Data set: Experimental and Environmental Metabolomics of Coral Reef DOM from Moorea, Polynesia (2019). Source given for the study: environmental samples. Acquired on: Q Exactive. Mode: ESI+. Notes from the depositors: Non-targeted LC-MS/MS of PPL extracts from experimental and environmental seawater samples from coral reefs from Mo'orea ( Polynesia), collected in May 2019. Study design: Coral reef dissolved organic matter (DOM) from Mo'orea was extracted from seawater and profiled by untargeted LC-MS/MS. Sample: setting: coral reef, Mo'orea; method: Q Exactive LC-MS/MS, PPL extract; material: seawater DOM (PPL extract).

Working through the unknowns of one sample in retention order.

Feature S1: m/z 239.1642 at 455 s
- SMALL (up to 15%): 123.0440 121.1011 113.0596 [C6H9O2+ (loss of C8H14O)] 95.0491 [C6H7O+ (loss of C8H16O2)]
- LARGE (over 50%): 163.0753 105.0335 [C7H5O+ (loss of C7H18O2)]
Which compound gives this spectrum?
Likely formula C14H22O3 ([M+H]+, ion C14H23O3+).

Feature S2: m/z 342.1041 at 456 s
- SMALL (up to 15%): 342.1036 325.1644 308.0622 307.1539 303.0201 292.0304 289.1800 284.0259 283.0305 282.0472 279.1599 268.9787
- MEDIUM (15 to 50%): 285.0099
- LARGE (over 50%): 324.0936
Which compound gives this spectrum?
Mass differences fit H2O to 324.0936. Formula: undetermined. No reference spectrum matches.

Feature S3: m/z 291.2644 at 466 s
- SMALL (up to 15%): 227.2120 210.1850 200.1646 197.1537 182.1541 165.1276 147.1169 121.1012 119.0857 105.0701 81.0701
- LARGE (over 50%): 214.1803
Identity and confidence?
Candidate ion formulas, none certain: C15H35N2O3+ (70% of fragment height). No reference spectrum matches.

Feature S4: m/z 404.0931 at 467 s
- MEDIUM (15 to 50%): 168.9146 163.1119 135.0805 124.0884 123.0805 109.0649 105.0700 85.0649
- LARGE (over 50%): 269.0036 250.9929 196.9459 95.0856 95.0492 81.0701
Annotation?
By mass alone: 163.1119 C11H15O+, 135.0805 C9H11O+, 123.0805 C8H11O+, 109.0649 C7H9O+, 105.0700 C8H9+, 95.0856 C7H11+, 95.0492 C6H7O+, 85.0649 C5H9O+, 81.0701 C6H9+. Candidate ion formulas, none certain: C16H23NO7PS+ (84% of fragment height). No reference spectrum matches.

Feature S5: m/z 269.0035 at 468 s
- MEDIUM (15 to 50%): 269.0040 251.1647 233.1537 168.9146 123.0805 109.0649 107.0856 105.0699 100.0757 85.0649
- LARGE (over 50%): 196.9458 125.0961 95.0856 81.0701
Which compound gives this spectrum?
Formula: undetermined. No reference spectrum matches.

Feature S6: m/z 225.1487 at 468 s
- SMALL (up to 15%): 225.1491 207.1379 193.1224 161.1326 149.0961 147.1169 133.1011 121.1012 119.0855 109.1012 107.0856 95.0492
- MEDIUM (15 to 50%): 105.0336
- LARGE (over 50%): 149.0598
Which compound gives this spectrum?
Likely formula C13H20O3 ([M+H]+, ion C13H21O3+). Some main peaks are unassigned, so the spectrum may be mixed.

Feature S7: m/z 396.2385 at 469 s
- MEDIUM (15 to 50%): 333.2062 [C20H29O4+ (loss of CH5NO2)] 319.1546 [C18H23O5+ (loss of C3H11NO)] 121.1014 [C9H13+] 107.0856 [C8H11+] 95.0856 [C7H11+] 81.0702 [C6H9+]
- LARGE (over 50%): 379.1732 361.2022 [C21H29O5+ (loss of H2O + NH3)] 361.1647 343.1911 [C21H27O4+ (loss of 2 H2O + NH3)] 333.1696 [C19H25O5+ (loss of C2H9NO)] 315.1959 [C20H27O3+ (loss of CH7NO3)] 315.1593 [C19H23O4+ (loss of C2H11NO2)] 85.0650 [C5H9O+]
Identity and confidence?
Ion formula C21H34NO6+; adduct and structure open.

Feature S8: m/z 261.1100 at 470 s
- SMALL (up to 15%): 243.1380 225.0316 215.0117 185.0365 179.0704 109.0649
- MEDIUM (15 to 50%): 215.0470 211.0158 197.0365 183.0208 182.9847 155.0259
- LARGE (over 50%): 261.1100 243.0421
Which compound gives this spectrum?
Ion formula C13H18NaO4+; adduct and structure open. A better scan would help confirm this. Some main peaks are unassigned, so the spectrum may be mixed.
